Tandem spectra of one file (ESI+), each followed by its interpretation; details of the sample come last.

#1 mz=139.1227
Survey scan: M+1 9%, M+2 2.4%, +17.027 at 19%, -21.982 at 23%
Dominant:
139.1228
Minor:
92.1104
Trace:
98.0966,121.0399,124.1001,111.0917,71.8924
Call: Ion formula C8H15N2+; adduct and structure open. Retention 11.4 min. Energy setting: 50.

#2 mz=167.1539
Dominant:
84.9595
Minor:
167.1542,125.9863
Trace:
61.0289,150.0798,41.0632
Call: Reads as inorganic or metal-containing ion. This scan alone may not settle the call. (p = 0.78) The spectrum may be mixed. Retention 11.4 min. Energy setting: 50.

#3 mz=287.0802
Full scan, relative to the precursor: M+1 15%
Dominant:
180.0802,177.0675 [C7H14O3P+ loss of C2H7O3P]
Major:
97.0049 [CH6O3P+ loss of C8H15O3P],99.0809 [C6H11O+ loss of C3H10O5P2],68.9589
Call: Best ion formula, uncertain: C9H21O6P2+. This scan alone may not settle the call. (p = 0.81). Retention 11.5 min. Energy setting: 50.

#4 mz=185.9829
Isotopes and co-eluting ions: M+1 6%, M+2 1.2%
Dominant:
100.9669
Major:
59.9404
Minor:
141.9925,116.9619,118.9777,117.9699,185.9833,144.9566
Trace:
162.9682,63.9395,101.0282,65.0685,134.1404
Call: Reads as inorganic or metal-containing ion. (p = 0.80). Retention 11.5 min. Energy setting: 50.

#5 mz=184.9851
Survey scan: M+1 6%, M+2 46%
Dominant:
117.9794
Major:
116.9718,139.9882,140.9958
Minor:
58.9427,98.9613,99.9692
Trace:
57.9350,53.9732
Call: Reads as inorganic or metal-containing ion. (p = 0.80). Retention 11.5 min. Energy setting: 50.

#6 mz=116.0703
Dominant:
70.0650 [C4H8N+ loss of CH2O2],72.0807 [C4H10N+ loss of CO2]
Major:
116.0708 [precursor]
Minor:
98.0962,44.0495 [C2H6N+ loss of C3H4O2]
Call: Likely formula C5H9NO2 ([M+H]+, ion C5H10NO2+). (p = 0.77) The spectrum may be mixed. Retention 11.5 min. Energy setting: 50.

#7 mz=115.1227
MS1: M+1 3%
Dominant:
72.0807 [C4H10N+ loss of C2H5N]
Minor:
55.0540 [C4H7+ loss of C2H8N2]
Trace:
98.0964 [C6H12N+ loss of NH3],115.1232 [precursor],70.0653 [C4H8N+ loss of C2H7N]
Call: Likely formula C6H14N2 ([M+H]+, ion C6H15N2+). (p = 0.74). Retention 11.5 min. Energy setting: 50.
Candidates for C6H14N2 [M+H]+, with the chance of each: 2,4,5-trimethylimidazolidine, CC1NC(C)C(C)N1 (0.05); 2-methyl-1,3-diazepane, CC1NCCCCN1 (0.04); N'-ethenylbutane-1,4-diamine, C=CNCCCCN (0.04); 2-(aziridin-1-yl)-2-methylpropan-1-amine, CC(C)(CN)N1CC1 (0.03); none of these (0.84)

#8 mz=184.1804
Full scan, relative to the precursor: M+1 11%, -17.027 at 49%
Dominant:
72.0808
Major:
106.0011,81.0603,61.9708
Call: Ion formula C10H22N3+; adduct and structure open. This scan alone may not settle the call. Some main peaks are unassigned, so the spectrum may be mixed. Retention 11.5 min. Energy setting: 50.

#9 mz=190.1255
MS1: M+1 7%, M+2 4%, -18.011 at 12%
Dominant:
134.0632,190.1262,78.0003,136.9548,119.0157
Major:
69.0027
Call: Likely formula C9H19NOS ([M+H]+, ion C9H20NOS+). Retention 11.5 min. Energy setting: 50.

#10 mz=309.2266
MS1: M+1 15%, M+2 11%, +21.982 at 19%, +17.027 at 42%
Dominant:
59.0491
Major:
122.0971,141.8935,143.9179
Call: Best ion formula, uncertain: C15H33O6+. Some main peaks are unassigned, so the spectrum may be mixed. Retention 11.5 min. Energy setting: 50.

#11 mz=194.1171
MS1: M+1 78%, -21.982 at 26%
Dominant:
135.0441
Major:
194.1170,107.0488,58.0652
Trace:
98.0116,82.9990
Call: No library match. No formula scored well. Neutral losses: C3H9N to 135.0441. Retention 11.5 min. Energy setting: 50.

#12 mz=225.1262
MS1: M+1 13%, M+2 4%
Dominant:
58.0651 [C3H8N+ loss of C5H13NO3S]
Major:
225.1265 [precursor],168.0693 [C5H14NO3S+ loss of C3H7N]
Minor:
55.0844,140.9332
Call: Ion formula C8H21N2O3S+; adduct and structure open. This scan alone may not settle the call. (p = 0.97). Retention 11.5 min. Energy setting: 50.
Candidates for C8H21N2O3S [M]+, with the chance of each: 3-aminopropyl-dimethyl-(3-sulfopropyl)azanium, C[N+](C)(CCCN)CCCS(=O)(=O)O (0.30); none of these (0.70)

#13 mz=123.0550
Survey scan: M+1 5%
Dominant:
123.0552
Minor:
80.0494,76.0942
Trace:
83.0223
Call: Likely formula C6H6N2O ([M+H]+, ion C6H7N2O+). Retention 11.5 min. Energy setting: 50.

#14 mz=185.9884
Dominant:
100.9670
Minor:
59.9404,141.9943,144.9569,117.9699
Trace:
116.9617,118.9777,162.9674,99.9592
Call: Reads as inorganic or metal-containing ion. (p = 0.80) The spectrum may be mixed. Retention 11.5 min. Energy setting: 50.

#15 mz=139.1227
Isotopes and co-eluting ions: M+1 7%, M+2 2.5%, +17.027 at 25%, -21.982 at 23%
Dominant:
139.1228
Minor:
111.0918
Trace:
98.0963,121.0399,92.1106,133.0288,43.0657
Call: Ion formula C8H15N2+; adduct and structure open. Retention 11.5 min. Energy setting: 50.

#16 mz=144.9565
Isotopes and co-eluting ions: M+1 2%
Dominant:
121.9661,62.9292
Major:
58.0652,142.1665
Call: Reads as inorganic or metal-containing ion. This scan alone may not settle the call. (p = 0.78). Retention 11.5 min. Energy setting: 50.

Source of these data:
MS platform: Thermo Orbitrap Exploris 240
Run type: blank
Data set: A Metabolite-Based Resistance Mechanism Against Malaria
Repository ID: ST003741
